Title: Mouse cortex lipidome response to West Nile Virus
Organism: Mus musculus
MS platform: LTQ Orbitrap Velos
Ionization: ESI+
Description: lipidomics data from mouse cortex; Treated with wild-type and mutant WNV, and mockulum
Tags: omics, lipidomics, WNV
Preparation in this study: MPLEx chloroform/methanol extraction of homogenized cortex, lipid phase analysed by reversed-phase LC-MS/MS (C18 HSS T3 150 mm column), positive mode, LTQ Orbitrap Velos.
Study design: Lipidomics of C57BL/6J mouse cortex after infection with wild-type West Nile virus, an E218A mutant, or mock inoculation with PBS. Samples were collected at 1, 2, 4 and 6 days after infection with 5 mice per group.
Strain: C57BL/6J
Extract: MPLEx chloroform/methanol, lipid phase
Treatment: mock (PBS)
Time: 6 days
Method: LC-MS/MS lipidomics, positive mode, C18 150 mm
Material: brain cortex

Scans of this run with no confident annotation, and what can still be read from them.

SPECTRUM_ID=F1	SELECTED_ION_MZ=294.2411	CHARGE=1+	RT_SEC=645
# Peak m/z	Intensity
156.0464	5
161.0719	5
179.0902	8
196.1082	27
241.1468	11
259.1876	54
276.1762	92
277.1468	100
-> Composition C18H32NO2+; not identified further. This scan alone may not settle the call. Some main peaks are unassigned, so the spectrum may be mixed.

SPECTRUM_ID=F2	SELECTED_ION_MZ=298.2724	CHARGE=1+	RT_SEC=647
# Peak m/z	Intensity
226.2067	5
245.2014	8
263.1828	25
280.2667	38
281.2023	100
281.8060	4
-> Best ion formula, uncertain: C18H36NO2+. This scan alone may not settle the call. Some main peaks are unassigned, so the spectrum may be mixed.

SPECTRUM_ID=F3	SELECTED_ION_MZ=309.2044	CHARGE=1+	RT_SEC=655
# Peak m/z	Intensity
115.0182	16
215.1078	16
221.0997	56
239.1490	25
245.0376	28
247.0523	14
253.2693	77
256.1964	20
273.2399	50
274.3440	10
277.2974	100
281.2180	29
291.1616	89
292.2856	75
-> Composition C18H29O4+; not identified further. This scan alone may not settle the call. Some main peaks are unassigned, so the spectrum may be mixed.

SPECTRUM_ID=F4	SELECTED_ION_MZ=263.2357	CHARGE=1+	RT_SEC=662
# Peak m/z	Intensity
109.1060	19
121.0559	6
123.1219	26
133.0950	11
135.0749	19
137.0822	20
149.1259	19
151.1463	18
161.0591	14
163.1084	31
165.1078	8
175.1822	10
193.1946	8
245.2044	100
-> Composition C18H31O+; not identified further. This scan alone may not settle the call. Some main peaks are unassigned, so the spectrum may be mixed.

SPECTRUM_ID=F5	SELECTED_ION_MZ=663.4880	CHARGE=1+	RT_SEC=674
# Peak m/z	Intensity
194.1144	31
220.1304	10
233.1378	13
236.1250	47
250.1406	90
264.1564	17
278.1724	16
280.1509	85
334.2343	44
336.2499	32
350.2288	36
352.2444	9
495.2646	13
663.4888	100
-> Best ion formula, uncertain: C36H68N2NaO7+. This spectrum alone may not be enough to confirm it. (p = 0.68).
Peak formulas, by exact mass: 663.4888 C36H68N2NaO7+ (precursor); 352.2444 C18H35NNaO4+; 350.2288 C18H33NNaO4+; 336.2499 C18H35NNaO3+; 334.2343 C18H33NNaO3+; 280.1509 C13H23NNaO4+; 278.1724 C14H25NNaO3+; 264.1564 C13H23NNaO3+; 250.1406 C12H21NNaO3+; 236.1250 C11H19NNaO3+; 233.1378 C11H21O5+; 220.1304 C11H19NNaO2+; 194.1144 C9H17NNaO2+
Ranked candidates for C36H68N2O7 [M+Na]+: CC(C)CCCCCCCCCCCC(=O)OC(CCCCCCCCCCC(C)C)CC(=O)NCC(=O)NC(CO)C(=O)O, p=0.21; CC(C)CCCCCCCCCCCC(CC(=O)NCC(=O)NC(CO)C(=O)O)OC(=O)CCCCCCCCCCC(C)C (in silico), p=0.04; Topostin D (D640), CCCCCCCCCCCCCC(CC(=O)NCC(=O)NC(CO)C(=O)O)OC(=O)CCCCCCCCCCCC(C)C, p=0.03; NAGlySer 15:0/16:0, CCCCCCCCCCCCCCC(=O)OC(CCCCCCCC)CCCCCCC(=O)NCC(=O)NC(CO)C(=O)O, p=0.03; none of these, p=0.69

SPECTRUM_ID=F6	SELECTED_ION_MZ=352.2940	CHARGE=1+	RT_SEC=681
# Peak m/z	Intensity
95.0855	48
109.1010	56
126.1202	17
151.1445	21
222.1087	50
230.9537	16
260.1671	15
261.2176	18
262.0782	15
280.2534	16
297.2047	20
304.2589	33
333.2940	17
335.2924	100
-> Best ion formula, uncertain: C20H38N3O2+.

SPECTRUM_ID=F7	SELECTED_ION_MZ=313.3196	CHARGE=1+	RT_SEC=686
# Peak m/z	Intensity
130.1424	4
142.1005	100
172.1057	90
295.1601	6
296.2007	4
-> Composition C19H41N2O+; not identified further. This scan alone may not settle the call.

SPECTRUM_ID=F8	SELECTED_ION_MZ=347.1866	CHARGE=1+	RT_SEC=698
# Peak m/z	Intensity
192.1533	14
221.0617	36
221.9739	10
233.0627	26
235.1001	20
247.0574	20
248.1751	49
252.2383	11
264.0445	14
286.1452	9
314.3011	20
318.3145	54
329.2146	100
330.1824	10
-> Composition C20H28ClN2O+; not identified further. This scan alone may not settle the call.

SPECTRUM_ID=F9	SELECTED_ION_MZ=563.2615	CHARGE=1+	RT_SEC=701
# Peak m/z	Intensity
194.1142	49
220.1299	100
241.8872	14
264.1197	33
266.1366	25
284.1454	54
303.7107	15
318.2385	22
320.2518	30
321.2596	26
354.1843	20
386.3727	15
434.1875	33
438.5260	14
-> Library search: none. Ranked ion formulas (unconfirmed): C28H44NaO8S+, score 0.29.

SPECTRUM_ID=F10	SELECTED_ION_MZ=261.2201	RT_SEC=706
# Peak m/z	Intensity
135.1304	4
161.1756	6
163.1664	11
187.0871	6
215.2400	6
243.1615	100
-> Composition C18H29O+; not identified further. This scan alone may not settle the call. Some main peaks are unassigned, so the spectrum may be mixed.

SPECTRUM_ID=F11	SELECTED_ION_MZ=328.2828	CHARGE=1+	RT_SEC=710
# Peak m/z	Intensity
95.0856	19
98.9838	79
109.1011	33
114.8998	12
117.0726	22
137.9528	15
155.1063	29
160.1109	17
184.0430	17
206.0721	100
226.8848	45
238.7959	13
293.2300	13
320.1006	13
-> Ion C19H38NO3+, likely [M+H]+ of C19H37NO3; structure open.

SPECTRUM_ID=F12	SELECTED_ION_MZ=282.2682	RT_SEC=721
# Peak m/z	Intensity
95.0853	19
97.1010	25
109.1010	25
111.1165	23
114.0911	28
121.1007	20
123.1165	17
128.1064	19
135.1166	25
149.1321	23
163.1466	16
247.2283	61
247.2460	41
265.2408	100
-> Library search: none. No formula scored well.

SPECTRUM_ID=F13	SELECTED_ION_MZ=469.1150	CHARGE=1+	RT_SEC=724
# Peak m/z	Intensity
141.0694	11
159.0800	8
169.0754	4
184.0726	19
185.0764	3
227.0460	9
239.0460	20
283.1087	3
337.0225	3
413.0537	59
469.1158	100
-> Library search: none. No formula scored well. Losses from the precursor: C4H8 to 413.0537. Small ions: 141.0694 C11H9+.

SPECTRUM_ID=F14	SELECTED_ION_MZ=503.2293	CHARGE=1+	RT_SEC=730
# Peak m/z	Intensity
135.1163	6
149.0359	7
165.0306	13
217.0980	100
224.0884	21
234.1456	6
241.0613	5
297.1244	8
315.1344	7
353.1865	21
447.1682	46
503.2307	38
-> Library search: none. Ranked ion formulas (unconfirmed): C24H41O7P2+, score 0.65. If right, neutral C24H40O7P2, [M+H]+. Under C24H41O7P2+: fragment formulas: 447.1682 C20H33O7P2+, 353.1865 C19H30O4P+, 297.1244 C15H22O4P+, 241.0613 C11H14O4P+, 217.0980 C10H18O3P+, 165.0306 C5H10O4P+, 149.0359 C5H10O3P+, 135.1163 C10H15+. Losses from the precursor: C4H8 to 447.1682.

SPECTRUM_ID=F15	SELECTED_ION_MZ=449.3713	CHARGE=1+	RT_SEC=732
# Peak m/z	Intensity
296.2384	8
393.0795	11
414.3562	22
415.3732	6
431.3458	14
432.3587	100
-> Best ion formula, uncertain: C27H49N2O3+. This scan alone may not settle the call. Some main peaks are unassigned, so the spectrum may be mixed.

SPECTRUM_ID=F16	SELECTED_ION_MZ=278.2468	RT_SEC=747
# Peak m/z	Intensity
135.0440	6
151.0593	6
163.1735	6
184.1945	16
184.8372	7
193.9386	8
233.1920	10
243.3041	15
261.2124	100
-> Composition C18H32NO+; not identified further. This scan alone may not settle the call. Some main peaks are unassigned, so the spectrum may be mixed.

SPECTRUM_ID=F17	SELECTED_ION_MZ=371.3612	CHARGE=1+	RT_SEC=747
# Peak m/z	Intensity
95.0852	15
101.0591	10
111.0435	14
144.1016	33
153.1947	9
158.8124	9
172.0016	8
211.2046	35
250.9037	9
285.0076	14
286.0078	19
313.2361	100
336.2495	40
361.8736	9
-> Best ion formula, uncertain: C22H47N2O2+. This scan alone may not settle the call. Some main peaks are unassigned, so the spectrum may be mixed.

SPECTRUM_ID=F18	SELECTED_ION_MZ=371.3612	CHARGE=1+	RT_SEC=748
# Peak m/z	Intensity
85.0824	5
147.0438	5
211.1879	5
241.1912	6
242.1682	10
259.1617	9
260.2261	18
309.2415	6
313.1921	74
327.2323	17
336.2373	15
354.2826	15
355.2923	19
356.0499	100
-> Best ion formula, uncertain: C22H47N2O2+. This scan alone may not settle the call. Some main peaks are unassigned, so the spectrum may be mixed.

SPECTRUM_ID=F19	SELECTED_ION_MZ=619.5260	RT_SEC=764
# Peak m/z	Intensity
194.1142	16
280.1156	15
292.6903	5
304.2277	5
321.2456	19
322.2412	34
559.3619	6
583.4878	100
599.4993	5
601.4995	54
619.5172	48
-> Best ion formula, uncertain: C39H71O5+. This scan alone may not settle the call. Some main peaks are unassigned, so the spectrum may be mixed.

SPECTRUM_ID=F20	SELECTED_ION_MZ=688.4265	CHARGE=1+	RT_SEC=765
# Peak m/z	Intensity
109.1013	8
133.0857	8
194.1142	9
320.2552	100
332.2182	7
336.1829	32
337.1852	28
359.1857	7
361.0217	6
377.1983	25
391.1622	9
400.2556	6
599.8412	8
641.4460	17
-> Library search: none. Ranked ion formulas (unconfirmed): C32H66NO12S+, score 0.58. Under C32H66NO12S+: main product ions: 641.4460 C32H65O12+, 391.1622 C14H31O10S+, 377.1983 C18H33O6S+, 359.1857 C21H27O5+, 337.1852 C15H29O8+, 336.1829 C15H30NO5S+, 133.0857 C6H13O3+, 109.1013 C8H13+.

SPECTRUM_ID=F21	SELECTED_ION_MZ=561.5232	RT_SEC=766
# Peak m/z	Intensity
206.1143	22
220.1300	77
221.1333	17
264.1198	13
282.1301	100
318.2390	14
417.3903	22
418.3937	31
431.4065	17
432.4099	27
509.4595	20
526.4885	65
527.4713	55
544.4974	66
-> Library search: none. No formula scored well. Losses from the precursor: NH3 to 544.4974, H2O + NH3 to 526.4885.

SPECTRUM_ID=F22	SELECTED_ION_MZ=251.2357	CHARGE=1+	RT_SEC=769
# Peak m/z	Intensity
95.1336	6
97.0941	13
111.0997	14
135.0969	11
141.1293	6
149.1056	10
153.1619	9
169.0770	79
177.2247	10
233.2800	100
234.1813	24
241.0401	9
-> Composition C17H31O+; not identified further. This scan alone may not settle the call. Some main peaks are unassigned, so the spectrum may be mixed.

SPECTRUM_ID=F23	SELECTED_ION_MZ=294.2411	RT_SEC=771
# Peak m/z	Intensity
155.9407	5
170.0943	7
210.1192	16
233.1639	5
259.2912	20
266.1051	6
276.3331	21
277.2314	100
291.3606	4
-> Composition C18H32NO2+; not identified further. This scan alone may not settle the call. Some main peaks are unassigned, so the spectrum may be mixed.

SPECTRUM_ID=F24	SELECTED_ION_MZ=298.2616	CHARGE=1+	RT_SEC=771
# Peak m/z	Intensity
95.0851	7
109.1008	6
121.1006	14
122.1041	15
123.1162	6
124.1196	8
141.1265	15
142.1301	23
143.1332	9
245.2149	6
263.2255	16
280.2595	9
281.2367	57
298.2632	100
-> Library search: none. No formula scored well. Losses from the precursor: NH3 to 281.2367, H2O + NH3 to 263.2255. Small ions: 95.0851 C7H11+.

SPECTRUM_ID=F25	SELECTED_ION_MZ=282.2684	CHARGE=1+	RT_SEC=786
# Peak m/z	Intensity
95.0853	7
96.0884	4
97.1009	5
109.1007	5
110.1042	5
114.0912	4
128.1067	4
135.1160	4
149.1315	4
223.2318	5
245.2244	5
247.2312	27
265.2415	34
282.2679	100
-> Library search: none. No formula scored well. Losses from the precursor: NH3 to 265.2415, H2O + NH3 to 247.2312.

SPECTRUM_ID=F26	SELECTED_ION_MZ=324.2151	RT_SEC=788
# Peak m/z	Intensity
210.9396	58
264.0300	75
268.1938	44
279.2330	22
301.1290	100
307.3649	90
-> Best ion formula, uncertain: C18H30NO4+.

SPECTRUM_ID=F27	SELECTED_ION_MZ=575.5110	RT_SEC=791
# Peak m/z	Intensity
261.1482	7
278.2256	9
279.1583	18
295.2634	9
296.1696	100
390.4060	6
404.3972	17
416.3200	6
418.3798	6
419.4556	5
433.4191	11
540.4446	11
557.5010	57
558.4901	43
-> Best ion formula, uncertain: C36H67N2O3+. This scan alone may not settle the call.

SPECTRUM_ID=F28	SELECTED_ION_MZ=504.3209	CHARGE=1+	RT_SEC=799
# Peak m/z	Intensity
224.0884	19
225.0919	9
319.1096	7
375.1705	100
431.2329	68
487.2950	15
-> Best ion formula, uncertain: C29H47NO4P+. (p = 0.59).
Peak formulas, by exact mass: 487.2950 C29H44O4P+; 431.2329 C25H36O4P+; 375.1705 C21H28O4P+; 319.1096 C17H20O4P+
Ranked candidates for C29H43O4P [M+NH4]+: CC(C)(C)c1cc2c(c(C(C)(C)C)c1)OP(=O)(O)Oc1c(cc(C(C)(C)C)cc1C(C)(C)C)C2, p=0.47; none of these, p=0.53

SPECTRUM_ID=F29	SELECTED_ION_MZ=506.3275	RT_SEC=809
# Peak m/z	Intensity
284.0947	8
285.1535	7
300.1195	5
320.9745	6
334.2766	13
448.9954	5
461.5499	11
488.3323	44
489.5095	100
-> Best ion formula, uncertain: C29H47NO4P+. What was isolated is the M+2 isotope of that ion.
